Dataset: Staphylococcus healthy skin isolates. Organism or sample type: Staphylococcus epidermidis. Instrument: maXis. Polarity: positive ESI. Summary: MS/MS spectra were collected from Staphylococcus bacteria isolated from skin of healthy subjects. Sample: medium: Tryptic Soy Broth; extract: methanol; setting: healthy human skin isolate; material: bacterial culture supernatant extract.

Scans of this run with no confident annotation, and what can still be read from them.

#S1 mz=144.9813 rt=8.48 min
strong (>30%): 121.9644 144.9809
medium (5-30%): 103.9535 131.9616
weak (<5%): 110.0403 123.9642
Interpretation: Reads as inorganic or metal-containing ion.

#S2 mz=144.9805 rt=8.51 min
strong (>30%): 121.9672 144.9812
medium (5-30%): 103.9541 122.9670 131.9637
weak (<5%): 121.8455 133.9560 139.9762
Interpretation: Reads as inorganic or metal-containing ion.

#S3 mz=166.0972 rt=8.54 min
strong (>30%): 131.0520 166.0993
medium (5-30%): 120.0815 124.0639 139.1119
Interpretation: The ion is C8H12N3O+. This scan alone may not settle the call.

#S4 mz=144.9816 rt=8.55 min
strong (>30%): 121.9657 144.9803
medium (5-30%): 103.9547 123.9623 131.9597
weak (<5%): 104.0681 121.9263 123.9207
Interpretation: Reads as inorganic or metal-containing ion.

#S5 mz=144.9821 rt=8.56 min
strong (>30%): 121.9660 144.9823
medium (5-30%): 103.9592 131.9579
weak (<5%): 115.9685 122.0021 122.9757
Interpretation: The ion is C5H2N2NaS+. This scan alone may not settle the call. Much of the strong signal is not assigned to this ion.

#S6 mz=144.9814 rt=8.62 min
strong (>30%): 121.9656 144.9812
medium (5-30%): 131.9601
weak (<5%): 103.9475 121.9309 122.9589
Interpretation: Reads as inorganic or metal-containing ion.

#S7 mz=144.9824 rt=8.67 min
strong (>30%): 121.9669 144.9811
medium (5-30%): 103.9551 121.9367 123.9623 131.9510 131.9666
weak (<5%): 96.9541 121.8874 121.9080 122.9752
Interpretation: Reads as inorganic or metal-containing ion.

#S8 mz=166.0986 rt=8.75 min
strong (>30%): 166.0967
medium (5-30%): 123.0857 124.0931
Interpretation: Best ion formula, uncertain: C8H12N3O+. This scan alone may not settle the call.

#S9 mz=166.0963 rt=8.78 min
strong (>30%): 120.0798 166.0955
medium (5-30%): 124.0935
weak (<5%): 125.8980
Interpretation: The ion is C8H12N3O+. This scan alone may not settle the call.

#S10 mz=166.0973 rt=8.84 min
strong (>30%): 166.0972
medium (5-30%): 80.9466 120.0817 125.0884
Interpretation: Best ion formula, uncertain: C8H12N3O+. This scan alone may not settle the call.

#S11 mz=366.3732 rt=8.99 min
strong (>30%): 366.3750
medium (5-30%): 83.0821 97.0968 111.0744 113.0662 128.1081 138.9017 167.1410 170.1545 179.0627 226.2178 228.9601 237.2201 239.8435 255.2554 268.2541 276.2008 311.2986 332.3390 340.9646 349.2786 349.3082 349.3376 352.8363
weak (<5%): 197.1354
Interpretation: Best ion formula, uncertain: C24H48NO+. This scan alone may not settle the call.

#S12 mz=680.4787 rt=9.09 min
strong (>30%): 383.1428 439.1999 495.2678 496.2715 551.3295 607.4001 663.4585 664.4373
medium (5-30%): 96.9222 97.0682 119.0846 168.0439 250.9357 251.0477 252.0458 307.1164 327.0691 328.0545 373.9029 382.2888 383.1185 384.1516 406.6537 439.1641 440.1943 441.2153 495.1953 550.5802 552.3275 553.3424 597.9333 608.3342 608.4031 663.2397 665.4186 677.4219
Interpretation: Best ion formula, uncertain: C42H67NO4P+.
Peak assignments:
663.4585 C42H64O4P+ loss of NH3
553.3424 C34H50O4P+
552.3275 C33H47NO4P+
551.3295 C34H48O4P+
495.2678 C30H40O4P+
441.2153 C26H34O4P+
440.1943 C25H31NO4P+
439.1999 C26H32O4P+
383.1428 C22H24O4P+
168.0439 C11H6NO+
119.0846 C9H11+

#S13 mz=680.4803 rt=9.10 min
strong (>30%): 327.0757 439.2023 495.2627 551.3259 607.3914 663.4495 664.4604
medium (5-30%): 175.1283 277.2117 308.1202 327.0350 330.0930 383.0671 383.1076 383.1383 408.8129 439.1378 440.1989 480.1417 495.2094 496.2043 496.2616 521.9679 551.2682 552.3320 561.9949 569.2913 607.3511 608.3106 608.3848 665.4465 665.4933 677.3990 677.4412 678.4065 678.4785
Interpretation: Best ion formula, uncertain: C42H67NO4P+. Class: Organic phosphoric acids and derivatives. This scan alone may not settle the call.
Peak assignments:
663.4495 C42H64O4P+ loss of NH3
608.3848 C37H55NO4P+ loss of C5H12
607.3914 C38H56O4P+ loss of C4H11N
551.3259 C34H48O4P+
496.2616 C29H39NO4P+
495.2627 C30H40O4P+
440.1989 C25H31NO4P+
439.2023 C26H32O4P+
383.1383 C22H24O4P+
327.0757 C18H16O4P+

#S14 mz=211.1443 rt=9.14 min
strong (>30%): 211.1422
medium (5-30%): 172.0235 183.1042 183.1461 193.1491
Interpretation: Best ion formula, uncertain: C11H19N2O2+.

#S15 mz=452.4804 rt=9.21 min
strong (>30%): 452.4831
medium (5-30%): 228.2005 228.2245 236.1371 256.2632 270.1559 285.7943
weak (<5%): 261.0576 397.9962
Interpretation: Best ion formula, uncertain: C30H62NO+. This scan alone may not settle the call.
